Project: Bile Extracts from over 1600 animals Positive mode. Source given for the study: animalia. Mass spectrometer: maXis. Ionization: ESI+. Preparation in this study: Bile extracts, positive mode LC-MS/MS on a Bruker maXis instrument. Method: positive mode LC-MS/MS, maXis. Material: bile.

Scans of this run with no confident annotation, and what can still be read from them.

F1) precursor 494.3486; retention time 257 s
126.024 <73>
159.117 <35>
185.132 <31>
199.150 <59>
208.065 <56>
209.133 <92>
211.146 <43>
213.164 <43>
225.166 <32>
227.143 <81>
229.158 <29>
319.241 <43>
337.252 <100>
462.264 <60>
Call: Best ion formula, uncertain: C28H48NO6+. (p = 0.68).
Assigned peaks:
229.158 C16H21O+
227.143 C16H19O+
225.166 C17H21+
213.164 C16H21+
211.146 C16H19+
209.133 C16H17+
199.150 C15H19+
185.132 C14H17+
159.117 C12H15+
Structure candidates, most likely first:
CCOC(=O)CNC(=O)CCC(C)C1CCC2C3C(O)CC4CC(O)CCC4(C)C3CC(O)C12C as [M+H]+: 0.23
C=C(C)C(=O)OC1CCC2(C)C(C1)CC(O)C1C2CC(O)C2(C)C(C(C)CCC(=O)O)CCC12 as [M+NH4]+: 0.07
CCC(NC(=O)CCC(C)C1CCC2C3C(O)CC4CC(O)CCC4(C)C3CC(O)C12C)C(=O)O as [M+H]+ (in silico): 0.03
something else: 0.67

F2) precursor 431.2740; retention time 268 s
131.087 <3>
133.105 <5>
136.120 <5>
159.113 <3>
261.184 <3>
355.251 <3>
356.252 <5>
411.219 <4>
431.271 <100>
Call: Tentatively cholic acid, CC(CCC(=O)O)C1CCC2C3C(O)CC4CC(O)CCC4(C)C3CC(O)C12C or a related isomer (C24H40O5, [M+Na]+). This ion alone may not settle the call. (p = 0.67).
Assigned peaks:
431.271 C24H40NaO5+ precursor
355.251 C20H35O5+ (C4H5Na lost)

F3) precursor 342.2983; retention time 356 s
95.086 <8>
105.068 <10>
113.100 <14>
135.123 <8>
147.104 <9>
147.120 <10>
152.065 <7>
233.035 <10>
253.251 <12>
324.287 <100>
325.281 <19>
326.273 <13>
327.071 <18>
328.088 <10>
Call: Best ion formula, uncertain: C20H40NO3+. (p = 0.54).
Assigned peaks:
324.287 C20H38NO2+ (H2O lost)
253.251 C17H33O+ (C3H7NO2 lost)
95.086 C7H11+

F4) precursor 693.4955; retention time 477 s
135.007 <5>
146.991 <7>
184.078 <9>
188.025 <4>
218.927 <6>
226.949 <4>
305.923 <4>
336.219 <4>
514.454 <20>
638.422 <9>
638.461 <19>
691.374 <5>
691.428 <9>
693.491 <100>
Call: Best ion formula, uncertain: C38H70NaO9+. This ion alone may not settle the call.

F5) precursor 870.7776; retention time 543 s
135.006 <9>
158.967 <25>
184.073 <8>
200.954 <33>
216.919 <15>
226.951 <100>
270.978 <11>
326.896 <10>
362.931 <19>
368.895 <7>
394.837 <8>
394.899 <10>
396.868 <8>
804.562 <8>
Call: Best ion formula, uncertain: C52H104NO8+. This ion alone may not settle the call. Much of the strong signal is not assigned to this ion.

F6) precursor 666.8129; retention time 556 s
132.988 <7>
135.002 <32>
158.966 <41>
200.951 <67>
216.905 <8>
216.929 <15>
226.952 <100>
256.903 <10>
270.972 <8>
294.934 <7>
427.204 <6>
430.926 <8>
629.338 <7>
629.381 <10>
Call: Likely inorganic or metal-containing ion. (p = 0.80)

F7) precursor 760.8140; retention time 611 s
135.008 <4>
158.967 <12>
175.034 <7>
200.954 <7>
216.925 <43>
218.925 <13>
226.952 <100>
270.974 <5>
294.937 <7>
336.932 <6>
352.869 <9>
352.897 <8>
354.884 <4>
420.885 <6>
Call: Probably not a sample metabolite as such: salt cluster ion, C10H10O20ClNa12+. (p = 0.61)

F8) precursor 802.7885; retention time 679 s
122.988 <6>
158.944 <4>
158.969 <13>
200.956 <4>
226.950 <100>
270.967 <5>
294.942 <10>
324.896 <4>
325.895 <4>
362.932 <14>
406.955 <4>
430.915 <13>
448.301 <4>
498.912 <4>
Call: Probably not a sample metabolite as such: salt cluster ion, C9H13O20Cl2Na11K+. (p = 0.68)

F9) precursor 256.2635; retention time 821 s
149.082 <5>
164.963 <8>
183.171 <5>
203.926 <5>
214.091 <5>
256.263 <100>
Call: Best ion formula, uncertain: C16H34NO+.
